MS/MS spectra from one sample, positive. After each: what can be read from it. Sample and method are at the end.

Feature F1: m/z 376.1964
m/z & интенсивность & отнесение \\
88.1121 & 100 &  \\
97.0650 & 58 & C6H9O+ \\
99.0438 & 87 & C5H7O2+ \\
101.0592 & 48 & C5H9O2+ \\
113.0603 & 43 & C6H9O2+ \\
123.0795 & 61 & C8H11O+ \\
137.0965 & 48 & C9H13O+ \\
339.2979 & 41 &  \\
-> Best ion formula, uncertain: C17H30NO8+. The spectrum may be mixed. Elutes at 19 s. Collision energy 30.

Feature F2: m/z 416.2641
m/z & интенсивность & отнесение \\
61.0294 & 45 &  \\
88.1120 & 75 & C5H14N+ \\
102.1272 & 100 & C6H16N+ \\
126.0675 & 56 &  \\
266.1543 & 48 &  \\
-> Best ion formula, uncertain: C21H38NO7+. This ion alone may not settle the call. The spectrum may be mixed. Elutes at 19 s. Collision energy 30.

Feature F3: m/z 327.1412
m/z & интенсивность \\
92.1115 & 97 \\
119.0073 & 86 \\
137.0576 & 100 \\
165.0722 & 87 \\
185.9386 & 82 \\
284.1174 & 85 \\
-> Best ion formula, uncertain: C14H24NaO7+. This ion alone may not settle the call. Some main peaks are unassigned, so the spectrum may be mixed. The spectrum may be mixed. Elutes at 19 s. Collision energy 30.

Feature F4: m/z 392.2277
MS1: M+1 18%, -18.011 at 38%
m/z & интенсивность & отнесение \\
78.0143 & 29 &  \\
88.1121 & 100 &  \\
89.0277 & 28 &  \\
97.0651 & 41 & C6H9O+ \\
101.0587 & 39 & C5H9O2+ \\
109.0644 & 31 & C7H9O+ \\
113.0593 & 52 & C6H9O2+ \\
123.9362 & 30 &  \\
131.0706 & 28 & C6H11O3+ \\
149.0230 & 67 & C8H5O3+ \\
183.8922 & 25 &  \\
244.0210 & 26 &  \\
285.0516 & 28 &  \\
-> The ion is C18H34NO8+. This scan alone may not settle the call. Elutes at 19 s. Collision energy 30.

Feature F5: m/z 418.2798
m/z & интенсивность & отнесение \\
88.1120 & 100 & C5H14N+ \\
97.0649 & 75 & C6H9O+ \\
103.9763 & 71 &  \\
113.0591 & 62 & C6H9O2+ \\
157.0850 & 70 & C8H13O3+ \\
207.1837 & 58 &  \\
219.1825 & 76 &  \\
-> Best ion formula, uncertain: C21H40NO7+. This scan alone may not settle the call. The spectrum may be mixed. Elutes at 19 s. Collision energy 30.

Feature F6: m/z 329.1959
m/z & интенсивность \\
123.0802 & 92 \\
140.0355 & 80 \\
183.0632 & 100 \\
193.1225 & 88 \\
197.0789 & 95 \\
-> Best ion formula, uncertain: C17H29O6+. This ion alone may not settle the call. The spectrum may be mixed. Elutes at 20 s. Collision energy 30.

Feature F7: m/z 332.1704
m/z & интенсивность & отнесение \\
88.1121 & 76 & C5H14N+ \\
113.0597 & 63 & C6H9O2+ \\
158.8281 & 54 &  \\
169.0859 & 100 & C9H13O3+ \\
298.8551 & 45 &  \\
-> Best ion formula, uncertain: C15H26NO7+. This scan alone may not settle the call. The spectrum may be mixed. Elutes at 20 s. Collision energy 30.

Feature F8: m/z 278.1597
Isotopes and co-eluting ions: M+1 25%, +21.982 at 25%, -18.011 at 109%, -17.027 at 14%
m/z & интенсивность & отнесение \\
89.9935 & 40 &  \\
97.0648 & 81 & C6H9O+ \\
115.0752 & 100 & C6H11O2+ \\
199.9644 & 35 &  \\
-> Best ion formula, uncertain: C12H24NO6+. Elutes at 20 s. Collision energy 30.

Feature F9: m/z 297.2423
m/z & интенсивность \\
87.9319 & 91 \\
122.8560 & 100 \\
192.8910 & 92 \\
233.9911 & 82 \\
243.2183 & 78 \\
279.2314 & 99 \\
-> Best ion formula, uncertain: C18H33O3+. Some main peaks are unassigned, so the spectrum may be mixed. The spectrum may be mixed. Elutes at 20 s. Collision energy 30.

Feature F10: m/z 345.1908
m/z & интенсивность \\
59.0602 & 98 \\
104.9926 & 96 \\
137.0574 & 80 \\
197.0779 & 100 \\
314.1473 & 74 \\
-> Best ion formula, uncertain: C17H29O7+. This ion alone may not settle the call. Some main peaks are unassigned, so the spectrum may be mixed. The spectrum may be mixed. Elutes at 20 s. Collision energy 30.

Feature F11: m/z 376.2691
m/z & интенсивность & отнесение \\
88.1120 & 100 & C5H14N+ \\
89.9773 & 42 &  \\
97.0646 & 67 & C6H9O+ \\
99.0443 & 71 & C5H7O2+ \\
101.9511 & 54 &  \\
113.0595 & 67 & C6H9O2+ \\
323.7487 & 52 &  \\
-> Best ion formula, uncertain: C19H38NO6+. The spectrum may be mixed. Elutes at 20 s. Collision energy 30.

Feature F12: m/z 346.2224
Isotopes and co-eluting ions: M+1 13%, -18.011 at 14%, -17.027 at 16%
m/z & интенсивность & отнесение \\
97.0645 & 77 & C6H9O+ \\
99.0442 & 78 & C5H7O2+ \\
113.0600 & 100 & C6H9O2+ \\
123.0800 & 71 & C8H11O+ \\
167.0707 & 62 & C9H11O3+ \\
287.7165 & 69 &  \\
-> Best ion formula, uncertain: C17H32NO6+. Elutes at 21 s. Collision energy 30.

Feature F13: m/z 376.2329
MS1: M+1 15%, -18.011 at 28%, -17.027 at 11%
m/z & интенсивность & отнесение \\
88.1120 & 100 & C5H14N+ \\
97.0645 & 52 & C6H9O+ \\
99.0439 & 60 & C5H7O2+ \\
243.8698 & 32 &  \\
-> Best ion formula, uncertain: C18H34NO7+. This scan alone may not settle the call. Elutes at 21 s. Collision energy 30.

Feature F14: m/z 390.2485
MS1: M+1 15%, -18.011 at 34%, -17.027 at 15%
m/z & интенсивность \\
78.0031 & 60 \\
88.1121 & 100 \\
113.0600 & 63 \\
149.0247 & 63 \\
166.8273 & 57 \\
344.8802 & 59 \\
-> Best ion formula, uncertain: C19H36NO7+. This scan alone may not settle the call. Elutes at 21 s. Collision energy 30.

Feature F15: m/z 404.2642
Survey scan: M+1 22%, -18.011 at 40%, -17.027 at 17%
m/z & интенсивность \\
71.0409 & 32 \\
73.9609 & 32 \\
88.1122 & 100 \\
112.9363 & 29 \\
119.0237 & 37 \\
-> Best ion formula, uncertain: C20H38NO7+. This scan alone may not settle the call. Some main peaks are unassigned, so the spectrum may be mixed. Elutes at 21 s. Collision energy 30.

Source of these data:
Species: Caenorhabditis elegans
MS platform: Thermo Orbitrap ID-X Tribrid
Study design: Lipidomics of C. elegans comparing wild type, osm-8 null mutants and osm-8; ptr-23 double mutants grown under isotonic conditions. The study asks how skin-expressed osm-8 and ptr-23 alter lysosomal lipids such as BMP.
Sample: medium: NGM plates with OP50, 51 mM NaCl; material: whole worms (day 1 adults); method: positive mode lipidomics, C18; genotype: osm-8(dr170) mutant; time: day 1 adult
Data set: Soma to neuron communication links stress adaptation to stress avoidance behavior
